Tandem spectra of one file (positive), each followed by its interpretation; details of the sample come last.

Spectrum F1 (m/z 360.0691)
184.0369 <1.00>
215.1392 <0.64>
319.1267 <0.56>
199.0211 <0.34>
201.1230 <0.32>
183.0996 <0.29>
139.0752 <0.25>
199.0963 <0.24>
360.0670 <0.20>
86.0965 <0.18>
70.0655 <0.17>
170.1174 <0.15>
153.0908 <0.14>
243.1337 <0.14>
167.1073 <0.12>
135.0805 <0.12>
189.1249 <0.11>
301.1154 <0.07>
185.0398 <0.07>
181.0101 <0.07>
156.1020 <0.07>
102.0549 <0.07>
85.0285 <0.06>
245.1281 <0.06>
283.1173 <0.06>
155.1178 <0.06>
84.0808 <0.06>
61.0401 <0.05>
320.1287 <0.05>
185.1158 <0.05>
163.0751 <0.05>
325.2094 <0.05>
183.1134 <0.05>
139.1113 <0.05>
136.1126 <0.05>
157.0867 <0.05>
Tentative composition C15H15NNaO8+. Elutes at 119 s.

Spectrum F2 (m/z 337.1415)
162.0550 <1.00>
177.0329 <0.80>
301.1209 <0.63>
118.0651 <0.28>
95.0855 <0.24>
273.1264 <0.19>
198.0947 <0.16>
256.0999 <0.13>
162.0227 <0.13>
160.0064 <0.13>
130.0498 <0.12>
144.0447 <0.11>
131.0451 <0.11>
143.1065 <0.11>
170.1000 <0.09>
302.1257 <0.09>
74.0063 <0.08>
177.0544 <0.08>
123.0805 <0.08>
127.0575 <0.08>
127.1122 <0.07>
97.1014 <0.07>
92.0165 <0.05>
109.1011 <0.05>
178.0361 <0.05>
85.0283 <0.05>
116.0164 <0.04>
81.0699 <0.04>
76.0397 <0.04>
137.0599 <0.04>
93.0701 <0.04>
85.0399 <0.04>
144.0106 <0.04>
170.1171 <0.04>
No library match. Candidate ion formulas, none certain: C13H25N2O6S+ 0.28. Losses from the precursor: 2 H2O to 301.1209, CH2O2 + H2O to 273.1264. Low-mass fragments fit 143.1065 C8H15O2+, 130.0498 C5H8NO3+, 127.1122 C8H15O+, 123.0805 C8H11O+, 118.0651 C8H8N+, 97.1014 C7H13+, 95.0855 C7H11+. Elutes at 119 s.

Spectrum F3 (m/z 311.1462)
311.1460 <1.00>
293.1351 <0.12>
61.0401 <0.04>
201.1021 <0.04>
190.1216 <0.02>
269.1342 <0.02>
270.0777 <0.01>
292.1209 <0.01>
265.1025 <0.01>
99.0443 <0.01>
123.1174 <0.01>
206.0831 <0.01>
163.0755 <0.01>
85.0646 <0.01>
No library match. Formula: undetermined. Losses from the precursor: H2O to 293.1351. Low-mass fragments fit 123.1174 C9H15+, 99.0443 C5H7O2+, 85.0646 C5H9O+. Elutes at 123 s.

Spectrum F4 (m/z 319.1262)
319.1261 <1.00> = C14H20N2NaO5+ (precursor)
301.1151 <0.33> = C14H18N2NaO4+ loss of H2O
175.1232 <0.09> = C11H15N2+ loss of C3H5NaO5
279.1334 <0.08> = C14H19N2O4+ loss of HNaO
231.1110 <0.08> = C11H16N2NaO2+ loss of C3H4O3
148.1122 <0.06> = C10H14N+ loss of C4H6NNaO5
94.0321 <0.05>
257.1257 <0.05> = C13H18N2NaO2+ loss of CH2O3
237.1233 <0.05> = C12H17N2O3+ loss of C2H3NaO2
302.1195 <0.05>
77.0057 <0.04>
122.0601 <0.04> = C7H8NO+ loss of C7H12NNaO4
232.0943 <0.04> = C11H15NNaO3+ loss of C3H5NO2
191.1178 <0.03> = C11H15N2O+ loss of C3H5NaO4
219.1380 <0.03>
215.1159 <0.03> = C11H16N2NaO+ loss of C3H4O4
134.0963 <0.03> = C9H12N+ loss of C5H8NNaO5
192.1023 <0.03> = C11H14NO2+ loss of C3H6NNaO3
213.0996 <0.03> = C11H14N2NaO+ loss of C3H6O4
84.0809 <0.02> = C5H10N+
219.1132 <0.02> = C12H15N2O2+ loss of C2H5NaO3
130.0495 <0.02> = C5H8NO3+ loss of C9H12NNaO2
223.0976 <0.02>
82.0652 <0.01>
251.1380 <0.01>
277.1150 <0.01>
122.0268 <0.01>
93.0698 <0.01>
164.0375 <0.01>
128.0705 <0.01>
142.1224 <0.01>
146.0965 <0.01>
159.1161 <0.01>
C14H20N2NaO5+; most likely C14H20N2O5 as [M+Na]+. No structure assigned. Class: Carboxylic acids and derivatives. Elutes at 121 s.
Chance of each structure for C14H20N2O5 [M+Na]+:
  CC(=O)NC(CCCCn1c(C=O)ccc1CO)C(=O)O (in silico) 0.16
  CC=CC1CC(C(=O)O)N2C(=O)CC(O)C(NC(C)=O)C12 0.07
  CC(=O)NC(CCCC[n+]1cc([O-])ccc1CO)C(=O)O 0.03
  other 0.74

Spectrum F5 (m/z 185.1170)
61.0401 <1.00>
107.0855 <0.66> = C8H11+ loss of C2H6O3
149.0961 <0.58> = C10H13O+ loss of 2 H2O
83.0856 <0.48> = C6H11+ loss of C4H6O3
167.1067 <0.45> = C10H15O2+ loss of H2O
121.1011 <0.44> = C9H13+ loss of CH2O2 + H2O
81.0700 <0.40> = C6H9+ loss of C4H8O3
57.0340 <0.36> = C3H5O+ loss of C7H12O2
71.0495 <0.36> = C4H7O+ loss of C6H10O2
97.0648 <0.34> = C6H9O+ loss of C4H8O2
79.0544 <0.29> = C6H7+ loss of C4H10O3
93.0699 <0.27> = C7H9+ loss of C3H8O3
121.0227 <0.20>
111.0805 <0.18> = C7H11O+ loss of C3H6O2
105.0700 <0.14> = C8H9+ loss of C2H8O3
139.1123 <0.14> = C9H15O+ loss of CH2O2
139.0755 <0.14> = C8H11O2+ loss of C2H6O
109.0649 <0.11> = C7H9O+ loss of C3H8O2
140.1068 <0.11>
99.0441 <0.11> = C5H7O2+ loss of C5H10O
126.0913 <0.11>
144.0389 <0.10>
130.0278 <0.10>
125.0595 <0.08> = C7H9O2+ loss of C3H8O
95.0493 <0.08> = C6H7O+ loss of C4H10O2
140.1433 <0.05>
67.0546 <0.05> = C5H7+ loss of C5H10O3
125.0962 <0.05> = C8H13O+ loss of C2H4O2
69.0703 <0.04> = C5H9+ loss of C5H8O3
177.0225 <0.04>
131.0853 <0.04> = C10H11+ loss of 3 H2O
107.0256 <0.04>
167.0701 <0.04>
150.0999 <0.04>
98.0201 <0.03>
123.0801 <0.03>
C10H17O3+; most likely C10H16O3 as [M+H]+. No structure assigned. Elutes at 123 s.

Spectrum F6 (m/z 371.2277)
195.0990 <1.00>
89.0597 <0.88> = C4H9O2+
133.0860 <0.49> = C6H13O3+
140.0707 <0.39>
196.0980 <0.39>
85.0285 <0.34> = C4H5O2+
133.1008 <0.28> = C10H13+
193.1216 <0.16> = C12H17O2+ loss of C4H18O7
147.1165 <0.13> = C11H15+
60.0813 <0.13>
175.1118 <0.12> = C12H15O+ loss of C4H20O8
271.0606 <0.11>
141.0179 <0.11> = C6H5O4+
287.1427 <0.10>
184.0601 <0.09>
99.0438 <0.09> = C5H7O2+
149.0957 <0.09> = C10H13O+
325.9112 <0.09>
371.2293 <0.08> = C16H35O9+ (precursor)
177.1621 <0.08>
331.1386 <0.08>
82.9922 <0.07>
126.0220 <0.07>
64.9824 <0.06>
Composition C16H35O9+; not identified further. Class: Organooxygen compounds. This scan alone may not settle the call. Elutes at 119 s.

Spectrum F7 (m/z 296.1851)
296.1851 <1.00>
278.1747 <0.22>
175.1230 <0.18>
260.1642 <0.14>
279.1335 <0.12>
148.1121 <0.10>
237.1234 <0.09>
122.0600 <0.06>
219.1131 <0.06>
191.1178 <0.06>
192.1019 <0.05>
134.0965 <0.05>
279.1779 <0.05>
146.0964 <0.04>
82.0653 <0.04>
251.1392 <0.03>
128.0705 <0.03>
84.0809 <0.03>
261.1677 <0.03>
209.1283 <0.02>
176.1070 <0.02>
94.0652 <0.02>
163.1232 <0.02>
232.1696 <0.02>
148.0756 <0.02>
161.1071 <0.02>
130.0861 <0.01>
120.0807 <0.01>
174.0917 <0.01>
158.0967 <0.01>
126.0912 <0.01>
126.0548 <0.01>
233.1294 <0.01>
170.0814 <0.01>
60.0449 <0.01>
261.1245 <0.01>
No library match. Formula: undetermined. Losses from the precursor: H2O to 278.1747, 2 H2O to 260.1642. Low-mass fragments fit 170.0814 C8H12NO3+, 163.1232 C10H15N2+, 161.1071 C10H13N2+, 148.1121 C10H14N+, 146.0964 C10H12N+, 134.0965 C9H12N+, 130.0861 C6H12NO2+, 128.0705 C6H10NO2+, 126.0912 C7H12NO+, 126.0548 C6H8NO2+, 122.0600 C7H8NO+, 120.0807 C8H10N+, 94.0652 C6H8N+, 84.0809 C5H10N+, 82.0653 C5H8N+, 60.0449 C2H6NO+. Elutes at 120 s.

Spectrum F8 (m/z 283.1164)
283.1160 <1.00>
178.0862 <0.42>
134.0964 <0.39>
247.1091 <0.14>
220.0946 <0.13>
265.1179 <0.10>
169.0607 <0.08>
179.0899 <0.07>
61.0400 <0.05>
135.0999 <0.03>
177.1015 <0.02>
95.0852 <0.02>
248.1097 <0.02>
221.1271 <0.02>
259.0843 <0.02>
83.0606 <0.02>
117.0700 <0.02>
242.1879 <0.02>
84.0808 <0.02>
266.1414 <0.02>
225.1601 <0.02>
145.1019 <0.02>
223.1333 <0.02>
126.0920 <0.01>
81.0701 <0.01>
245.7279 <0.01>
Tentative composition C12H20NaO6+. Another ion of the same compound would help confirm this. Elutes at 123 s.

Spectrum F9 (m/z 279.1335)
204.0439 <1.00>
156.0114 <0.53>
124.0871 <0.49>
130.0499 <0.48> = C5H8NO3+ loss of C9H11NO
262.1439 <0.47>
175.1230 <0.40> = C11H15N2+ loss of C3H4O4
148.1115 <0.31> = C10H14N+ loss of C4H5NO4
243.1222 <0.31>
225.1127 <0.29> = C12H17O4+ loss of C2H2N2
108.0444 <0.24> = C6H6NO+ loss of C8H13NO3
122.0599 <0.21> = C7H8NO+ loss of C7H11NO3
105.0700 <0.17> = C8H9+ loss of C6H10N2O4
82.0653 <0.15> = C5H8N+ loss of C9H11NO4
239.0893 <0.15>
134.0964 <0.15> = C9H12N+ loss of C5H7NO4
146.0963 <0.15> = C10H12N+ loss of C4H7NO4
128.0704 <0.14> = C6H10NO2+ loss of C8H9NO2
237.1240 <0.13> = C12H17N2O3+ loss of C2H2O
147.0770 <0.13> = C5H11N2O3+ loss of C9H8O
191.1177 <0.12> = C11H15N2O+ loss of C3H4O3
125.0597 <0.12> = C7H9O2+ loss of C7H10N2O2
129.0659 <0.12> = C5H9N2O2+ loss of C9H10O2
61.0400 <0.12>
219.1132 <0.11> = C12H15N2O2+ loss of C2H4O2
150.0912 <0.10> = C9H12NO+ loss of C5H7NO3
207.1023 <0.10> = C12H15O3+ loss of C2H4N2O
279.1367 <0.07> = C14H19N2O4+ (precursor)
192.1020 <0.07> = C11H14NO2+ loss of C3H5NO2
143.0526 <0.06>
205.0468 <0.06>
189.0905 <0.06> = C12H13O2+ loss of C2H6N2O2
165.0916 <0.06> = C10H13O2+ loss of C4H6N2O2
92.0495 <0.06> = C6H6N+ loss of C8H13NO4
151.1120 <0.05> = C10H15O+ loss of C4H4N2O3
135.0807 <0.05> = C9H11O+ loss of C5H8N2O3
93.0700 <0.05> = C7H9+ loss of C7H10N2O4
Tentative composition C14H19N2O4+. Another ion of the same compound would help confirm this. Elutes at 122 s.

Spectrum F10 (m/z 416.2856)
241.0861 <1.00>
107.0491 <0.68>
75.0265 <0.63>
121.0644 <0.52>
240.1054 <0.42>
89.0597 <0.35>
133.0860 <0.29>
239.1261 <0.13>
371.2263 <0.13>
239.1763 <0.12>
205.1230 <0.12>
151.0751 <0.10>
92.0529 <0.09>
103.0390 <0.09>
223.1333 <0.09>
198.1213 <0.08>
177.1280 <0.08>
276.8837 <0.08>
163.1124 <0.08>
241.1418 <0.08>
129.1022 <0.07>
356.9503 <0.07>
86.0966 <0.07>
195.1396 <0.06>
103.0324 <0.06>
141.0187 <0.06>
Tentative composition C18H42NO9+. This scan alone may not settle the call. Much of the strong signal is not assigned to this ion. Elutes at 120 s.

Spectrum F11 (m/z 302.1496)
159.0917 <1.00> = C10H11N2+ loss of C6H9NO3
285.2165 <0.78>
180.1747 <0.73>
285.1230 <0.69> = C16H17N2O3+ loss of NH3
84.0809 <0.65> = C5H10N+
170.0601 <0.33> = C11H8NO+ loss of C5H12N2O2
99.0805 <0.28> = C6H11O+
70.0654 <0.27> = C4H8N+
130.0863 <0.26> = C6H12NO2+ loss of C10H8N2O
116.0707 <0.24> = C5H10NO2+ loss of C11H10N2O
114.0549 <0.24> = C5H8NO2+ loss of C11H12N2O
132.0808 <0.23> = C9H10N+ loss of C7H10N2O3
243.2073 <0.19>
128.1436 <0.18>
198.1853 <0.18>
286.1265 <0.15>
302.1498 <0.14> = C16H20N3O3+ (precursor)
144.0811 <0.14> = C10H10N+ loss of C6H10N2O3
160.0953 <0.13>
201.1236 <0.13>
126.0910 <0.11> = C7H12NO+ loss of C9H8N2O2
130.0651 <0.11> = C9H8N+ loss of C7H12N2O3
81.0700 <0.11> = C6H9+
267.2064 <0.10>
182.1900 <0.10>
257.1294 <0.10> = C15H17N2O2+ loss of CH3NO
155.1180 <0.10> = C8H15N2O+ loss of C8H5NO2
85.0284 <0.09> = C4H5O2+
172.0757 <0.08> = C11H10NO+ loss of C5H10N2O2
114.1275 <0.08>
249.1119 <0.08>
261.2168 <0.07>
225.1956 <0.06>
197.2007 <0.06>
171.0768 <0.06> = C7H11N2O3+ loss of C9H9N
129.1020 <0.06> = C6H13N2O+ loss of C10H7NO2
Likely trp-pro, NC(Cc1c[nH]c2ccccc12)C(=O)N1CCCC1C(=O)O or a close isomer (C16H19N3O3, [M+H]+). Class: Carboxylic acids and derivatives. Elutes at 122 s.
Chance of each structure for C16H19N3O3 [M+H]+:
  trp-pro, NC(Cc1c[nH]c2ccccc12)C(=O)N1CCCC1C(=O)O 0.43
  NC(Cc1cc2ccccc2[nH]1)C(=O)N1CCCC1C(=O)O 0.04
  other 0.53

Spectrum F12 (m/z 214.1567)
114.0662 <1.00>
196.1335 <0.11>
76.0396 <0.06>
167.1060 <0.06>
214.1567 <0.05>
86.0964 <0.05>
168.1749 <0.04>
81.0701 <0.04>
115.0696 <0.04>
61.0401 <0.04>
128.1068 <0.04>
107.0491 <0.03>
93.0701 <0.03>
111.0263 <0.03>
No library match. Formula: undetermined. Low-mass fragments fit 114.0662 C4H8N3O+, 76.0396 C2H6NO2+. Elutes at 123 s.

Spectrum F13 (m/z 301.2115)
301.2116 <1.00> = C15H29N2O4+ (precursor)
196.1696 <0.40> = C12H22NO+ loss of C3H7NO3
159.0918 <0.30> = C10H11N2+ loss of C5H18O4
84.0810 <0.29> = C5H10N+
285.1230 <0.24>
130.0863 <0.18> = C6H12NO2+ loss of C9H17NO2
241.1911 <0.17> = C13H25N2O2+ loss of C2H4O2
259.2011 <0.11> = C13H27N2O3+ loss of C2H2O
170.0600 <0.07>
114.0551 <0.07> = C5H8NO2+ loss of C10H21NO2
99.0805 <0.07> = C6H11O+
132.0809 <0.06> = C9H10N+ loss of C6H19NO4
70.0654 <0.06> = C4H8N+
116.0707 <0.06> = C5H10NO2+ loss of C10H19NO2
197.1727 <0.05>
144.0812 <0.05> = C10H10N+ loss of C5H19NO4
128.0706 <0.04> = C6H10NO2+ loss of C9H19NO2
126.0914 <0.04> = C7H12NO+ loss of C8H17NO3
189.1231 <0.03> = C8H17N2O3+ loss of C7H12O
195.1847 <0.03> = C12H23N2+ loss of C3H6O4
130.0653 <0.03> = C9H8N+ loss of C6H21NO4
81.0700 <0.03> = C6H9+
172.0966 <0.03> = C8H14NO3+ loss of C7H15NO
129.1022 <0.02> = C6H13N2O+ loss of C9H16O3
242.1943 <0.02>
85.0649 <0.02> = C5H9O+
100.0756 <0.02> = C5H10NO+
130.1227 <0.02> = C7H16NO+ loss of C8H13NO3
265.1909 <0.02> = C15H25N2O2+ loss of 2 H2O
171.1255 <0.02>
257.1277 <0.01>
C15H29N2O4+; most likely C15H28N2O4 as [M+H]+. No structure assigned. Elutes at 120 s.
Chance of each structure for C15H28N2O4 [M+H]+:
  CCCCCCC(=O)NCCCCC(NC(C)=O)C(=O)O (in silico) 0.15
  CCCCCCC(=O)NC(CCCCNC(C)=O)C(=O)O (in silico) 0.03
  other 0.82

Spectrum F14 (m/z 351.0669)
226.0534 <1.00> = C10H12NO3S+ loss of C2H7NO3S
174.0551 <0.40> = C10H8NO2+ loss of C2H11NO4S2
162.0912 <0.30> = C10H12NO+ loss of C2H7NO5S2
125.0960 <0.17> = C8H13O+
227.0555 <0.13>
146.0601 <0.12> = C9H8NO+
141.0910 <0.07> = C8H13O2+
95.0857 <0.07> = C7H11+
107.0855 <0.04>
105.0336 <0.03>
61.0402 <0.03>
175.0581 <0.03>
C12H19N2O6S2+; most likely C12H18N2O6S2 as [M+H]+. No structure assigned. Elutes at 121 s.
Chance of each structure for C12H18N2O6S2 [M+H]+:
  CCCNS(=O)(=O)c1ccc(C(=O)NCCS(=O)(=O)O)cc1 (in silico) 0.19
  other 0.81

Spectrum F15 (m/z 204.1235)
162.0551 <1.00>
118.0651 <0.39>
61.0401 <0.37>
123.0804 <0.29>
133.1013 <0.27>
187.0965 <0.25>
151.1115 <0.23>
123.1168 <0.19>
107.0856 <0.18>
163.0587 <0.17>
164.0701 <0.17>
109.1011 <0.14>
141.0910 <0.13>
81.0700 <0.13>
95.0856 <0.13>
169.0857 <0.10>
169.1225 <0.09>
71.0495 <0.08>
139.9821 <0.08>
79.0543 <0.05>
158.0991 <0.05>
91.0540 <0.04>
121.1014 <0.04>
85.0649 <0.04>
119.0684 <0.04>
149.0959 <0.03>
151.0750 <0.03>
Tentative composition C9H18NO4+. Much of the strong signal is not assigned to this ion. Elutes at 119 s.

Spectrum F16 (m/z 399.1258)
162.0552 <1.00> = C9H8NO2+
399.1259 <0.31> = C17H20N4NaO6+ (precursor)
118.0650 <0.29> = C8H8N+
223.1323 <0.22> = C13H19O3+ loss of C4HN4NaO3
163.0584 <0.18>
123.0555 <0.08> = C6H7N2O+
205.1234 <0.08>
109.1012 <0.07> = C8H13+
144.0445 <0.06> = C9H6NO+
81.0701 <0.06> = C6H9+
141.1275 <0.06> = C9H17O+
126.0221 <0.05>
164.0707 <0.05> = C9H10NO2+
61.0402 <0.05>
121.0641 <0.05> = C8H9O+
140.0200 <0.04>
254.7458 <0.04>
83.0613 <0.04> = C4H7N2+
114.9973 <0.04>
61.9699 <0.04>
63.0309 <0.04>
67.0966 <0.03>
[M+Na]+ of C17H20N4O6, probably Riboflavin, Cc1cc2nc3c(=O)[nH]c(=O)nc-3n(CC(O)C(O)C(O)CO)c2cc1C. Another ion of the same compound would help confirm this. Elutes at 122 s.

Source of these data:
Organism or sample type: Rattus norvegicus
Acquired on: Q Exactive
Preparation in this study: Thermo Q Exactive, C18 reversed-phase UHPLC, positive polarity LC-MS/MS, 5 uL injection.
Method: C18 RP-UHPLC, Q Exactive, positive mode
Material: urine
